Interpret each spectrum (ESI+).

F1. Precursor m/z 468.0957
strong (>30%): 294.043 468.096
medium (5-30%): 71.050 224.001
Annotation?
Formula candidates: C20H22NO10S+ 0.72. Assuming C20H22NO10S+: assigned ions: 294.043 C13H12NO5S+, 224.001 C9H6NO4S+, 71.050 C4H7O+. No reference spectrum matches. RT 3.4 min.

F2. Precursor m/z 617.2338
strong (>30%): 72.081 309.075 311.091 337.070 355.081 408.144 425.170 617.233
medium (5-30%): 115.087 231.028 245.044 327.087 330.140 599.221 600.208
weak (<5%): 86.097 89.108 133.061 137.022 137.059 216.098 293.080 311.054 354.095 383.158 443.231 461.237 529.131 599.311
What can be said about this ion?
Ion formula probably C30H37N2O12+. RT 3.4 min.
Peak formulas, by exact mass: 72.081 = C4H10N+; 86.097 = C5H12N+; 115.087 = C5H11N2O+; 231.028 = C12H7O5+; 245.044 = C13H9O5+; 309.075 = C18H13O5+; 311.054 = C17H11O6+; 311.091 = C18H15O5+; 327.087 = C18H15O6+; 330.140 = C11H24NO10+; 337.070 = C19H13O6+; 355.081 = C19H15O7+; 408.144 = C23H22NO6+; 425.170 = C23H25N2O6+; 600.208 = C30H34NO12+ (loss of NH3); 617.233 = precursor
Ranked candidates for C30H36N2O12 [M+H]+: COc1cc(C2Oc3c(O)cc(C=CC(=O)OC4CC(O)(C(=O)O)CC(O)C4O)cc3C2C(=O)NCCCCN)ccc1O (in silico), p=0.19; something else, p=0.81

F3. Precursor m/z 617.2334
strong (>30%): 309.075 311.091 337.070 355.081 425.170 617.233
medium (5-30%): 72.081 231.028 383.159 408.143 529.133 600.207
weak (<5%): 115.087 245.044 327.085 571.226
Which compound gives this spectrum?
Ion formula probably C30H37N2O12+. RT 3.4 min.
Peak formulas, by exact mass: 72.081 = C4H10N+; 231.028 = C12H7O5+; 309.075 = C18H13O5+; 311.091 = C18H15O5+; 337.070 = C19H13O6+; 355.081 = C19H15O7+; 383.159 = C21H23N2O5+; 408.143 = C23H22NO6+; 425.170 = C23H25N2O6+; 529.133 = C26H25O12+ (loss of C4H12N2); 600.207 = C30H34NO12+ (loss of NH3); 617.233 = precursor
Ranked candidates for C30H36N2O12 [M+H]+: COc1cc(C2Oc3c(O)cc(C=CC(=O)OC4CC(O)(C(=O)O)CC(O)C4O)cc3C2C(=O)NCCCCN)ccc1O (in silico), p=0.19; something else, p=0.81

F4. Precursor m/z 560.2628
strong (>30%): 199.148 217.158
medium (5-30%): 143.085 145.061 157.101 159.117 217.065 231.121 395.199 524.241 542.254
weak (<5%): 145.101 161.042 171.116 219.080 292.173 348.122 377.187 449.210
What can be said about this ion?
Ion formula probably C25H42N3O9S+. RT 3.4 min.
Peak formulas, by exact mass: 143.085 = C11H11+; 145.061 = C5H9N2O3+; 145.101 = C11H13+; 157.101 = C12H13+; 159.117 = C12H15+; 199.148 = C15H19+; 217.158 = C15H21O+; 231.121 = C15H19S+; 292.173 = C17H26NOS+; 348.122 = C13H22N3O6S+; 395.199 = C20H31N2O4S+; 524.241 = C25H38N3O7S+ (loss of 2 H2O); 542.254 = C25H40N3O8S+ (loss of H2O)

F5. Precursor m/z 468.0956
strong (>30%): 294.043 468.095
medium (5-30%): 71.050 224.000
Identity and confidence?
Formula candidates: C20H24NO8P2+ 0.09. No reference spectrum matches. RT 3.4 min.

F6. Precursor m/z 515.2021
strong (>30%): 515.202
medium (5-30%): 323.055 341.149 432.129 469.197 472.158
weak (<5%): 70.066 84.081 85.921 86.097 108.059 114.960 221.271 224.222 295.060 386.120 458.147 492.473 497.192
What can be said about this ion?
Ion formula probably C26H31N2O9+. This scan alone may not settle the call. RT 3.4 min.
Peak formulas, by exact mass: 70.066 = C4H8N+; 84.081 = C5H10N+; 86.097 = C5H12N+; 295.060 = C17H11O5+; 323.055 = C18H11O6+; 341.149 = C19H21N2O4+; 432.129 = C21H22NO9+ (loss of C5H9N); 469.197 = C25H29N2O7+ (loss of CH2O2); 497.192 = C26H29N2O8+ (loss of H2O); 515.202 = precursor

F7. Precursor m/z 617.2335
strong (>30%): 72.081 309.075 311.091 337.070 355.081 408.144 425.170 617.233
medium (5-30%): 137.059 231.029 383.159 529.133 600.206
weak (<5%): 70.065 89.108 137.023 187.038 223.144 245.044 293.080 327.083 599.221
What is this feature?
Ion formula probably C30H37N2O12+. RT 3.4 min.
Peak formulas, by exact mass: 70.065 = C4H8N+; 72.081 = C4H10N+; 89.108 = C4H13N2+; 137.023 = C7H5O3+; 137.059 = C8H9O2+; 231.029 = C12H7O5+; 245.044 = C13H9O5+; 293.080 = C18H13O4+; 309.075 = C18H13O5+; 311.091 = C18H15O5+; 337.070 = C19H13O6+; 355.081 = C19H15O7+; 383.159 = C21H23N2O5+; 408.144 = C23H22NO6+; 425.170 = C23H25N2O6+; 529.133 = C26H25O12+ (loss of C4H12N2); 600.206 = C30H34NO12+ (loss of NH3); 617.233 = precursor
Ranked candidates for C30H36N2O12 [M+H]+: COc1cc(C2Oc3c(O)cc(C=CC(=O)OC4CC(O)(C(=O)O)CC(O)C4O)cc3C2C(=O)NCCCCN)ccc1O (in silico), p=0.19; something else, p=0.81

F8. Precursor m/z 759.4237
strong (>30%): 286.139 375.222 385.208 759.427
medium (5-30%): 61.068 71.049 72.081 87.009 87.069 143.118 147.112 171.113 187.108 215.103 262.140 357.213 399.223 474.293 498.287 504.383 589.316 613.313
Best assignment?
Small ions: 171.113 C8H15N2O2+, 147.112 C6H15N2O2+, 143.118 C7H15N2O+, 72.081 C4H10N+. No formula scored well. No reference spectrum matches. RT 3.4 min.

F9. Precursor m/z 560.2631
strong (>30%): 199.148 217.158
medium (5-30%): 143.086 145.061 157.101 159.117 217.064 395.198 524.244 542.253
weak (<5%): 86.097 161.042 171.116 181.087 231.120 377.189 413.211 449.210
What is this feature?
Ion formula probably C25H42N3O9S+. RT 3.5 min.
Peak formulas, by exact mass: 143.086 = C11H11+; 145.061 = C5H9N2O3+; 157.101 = C12H13+; 159.117 = C12H15+; 161.042 = C10H9S+; 171.116 = C13H15+; 199.148 = C15H19+; 217.158 = C15H21O+; 449.210 = C23H33N2O5S+; 524.244 = C25H38N3O7S+ (loss of 2 H2O); 542.253 = C25H40N3O8S+ (loss of H2O)

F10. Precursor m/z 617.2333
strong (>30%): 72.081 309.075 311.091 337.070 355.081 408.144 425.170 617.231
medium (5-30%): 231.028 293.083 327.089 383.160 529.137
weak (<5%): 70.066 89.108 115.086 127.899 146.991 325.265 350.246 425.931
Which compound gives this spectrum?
Ion formula probably C30H37N2O12+. RT 3.5 min.
Peak formulas, by exact mass: 72.081 = C4H10N+; 89.108 = C4H13N2+; 115.086 = C5H11N2O+; 231.028 = C12H7O5+; 293.083 = C6H17N2O11+; 309.075 = C18H13O5+; 311.091 = C18H15O5+; 337.070 = C19H13O6+; 355.081 = C19H15O7+; 383.160 = C21H23N2O5+; 408.144 = C23H22NO6+; 425.170 = C23H25N2O6+; 617.231 = precursor
Ranked candidates for C30H36N2O12 [M+H]+: COc1cc(C2Oc3c(O)cc(C=CC(=O)OC4CC(O)(C(=O)O)CC(O)C4O)cc3C2C(=O)NCCCCN)ccc1O (in silico), p=0.19; something else, p=0.81

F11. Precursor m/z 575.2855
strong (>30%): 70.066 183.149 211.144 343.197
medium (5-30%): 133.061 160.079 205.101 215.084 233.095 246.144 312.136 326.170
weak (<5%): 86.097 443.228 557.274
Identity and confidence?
Formula candidates: C32H39N4O6+ 0.24. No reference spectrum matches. RT 3.5 min.

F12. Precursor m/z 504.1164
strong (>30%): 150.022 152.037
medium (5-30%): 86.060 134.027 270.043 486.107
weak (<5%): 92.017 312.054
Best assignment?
Small ions: 86.060 C4H8NO+. Formula candidates: C20H26NO12S+ 0.46. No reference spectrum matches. RT 3.5 min.

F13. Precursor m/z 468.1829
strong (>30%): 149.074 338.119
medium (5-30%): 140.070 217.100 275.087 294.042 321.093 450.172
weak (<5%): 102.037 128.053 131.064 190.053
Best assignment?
Ion C18H34N3O7S2+, likely [M+H]+ of C18H33N3O7S2; structure open. Likely class: Carboxylic acids and derivatives. RT 3.5 min.
Peak formulas, by exact mass: 131.064 = C5H11N2S+; 140.070 = C7H10NO2+; 149.074 = C5H13N2OS+; 217.100 = C9H17N2O2S+; 275.087 = C10H15N2O7+; 294.042 = C5H16N3O7S2+; 321.093 = C12H21N2O4S2+; 338.119 = C12H24N3O4S2+; 450.172 = C18H32N3O6S2+ (loss of H2O)

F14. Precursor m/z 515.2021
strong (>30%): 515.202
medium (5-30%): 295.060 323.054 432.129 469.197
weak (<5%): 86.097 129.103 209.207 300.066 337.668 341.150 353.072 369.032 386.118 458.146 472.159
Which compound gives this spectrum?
Ion formula probably C26H31N2O9+. This scan alone may not settle the call. RT 3.5 min.
Peak formulas, by exact mass: 86.097 = C5H12N+; 129.103 = C6H13N2O+; 295.060 = C17H11O5+; 323.054 = C18H11O6+; 341.150 = C19H21N2O4+; 432.129 = C21H22NO9+ (loss of C5H9N); 458.146 = C23H24NO9+ (loss of C3H7N); 469.197 = C25H29N2O7+ (loss of CH2O2); 472.159 = C24H26NO9+ (loss of C2H5N); 515.202 = precursor

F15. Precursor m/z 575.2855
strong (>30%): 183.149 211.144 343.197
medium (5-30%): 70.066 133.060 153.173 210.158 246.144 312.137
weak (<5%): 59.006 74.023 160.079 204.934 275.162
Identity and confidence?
Formula candidates: C32H39N4O6+ 0.09. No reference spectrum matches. RT 3.5 min.

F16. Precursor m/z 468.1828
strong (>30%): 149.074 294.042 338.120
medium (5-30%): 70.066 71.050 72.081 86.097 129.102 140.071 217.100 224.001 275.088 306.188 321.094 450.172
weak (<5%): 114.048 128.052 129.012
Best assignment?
Ion C18H34N3O7S2+, likely [M+H]+ of C18H33N3O7S2; structure open. Likely class: Carboxylic acids and derivatives. RT 3.5 min.
Peak formulas, by exact mass: 70.066 = C4H8N+; 71.050 = C4H7O+; 72.081 = C4H10N+; 86.097 = C5H12N+; 129.102 = C6H13N2O+; 140.071 = C7H10NO2+; 149.074 = C5H13N2OS+; 224.001 = C9H6NO4S+; 294.042 = C5H16N3O7S2+; 321.094 = C12H21N2O4S2+; 338.120 = C12H24N3O4S2+; 450.172 = C18H32N3O6S2+ (loss of H2O)

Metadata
Source given for the study: Viridiplantae
MS platform: Orbitrap Fusion
Sample: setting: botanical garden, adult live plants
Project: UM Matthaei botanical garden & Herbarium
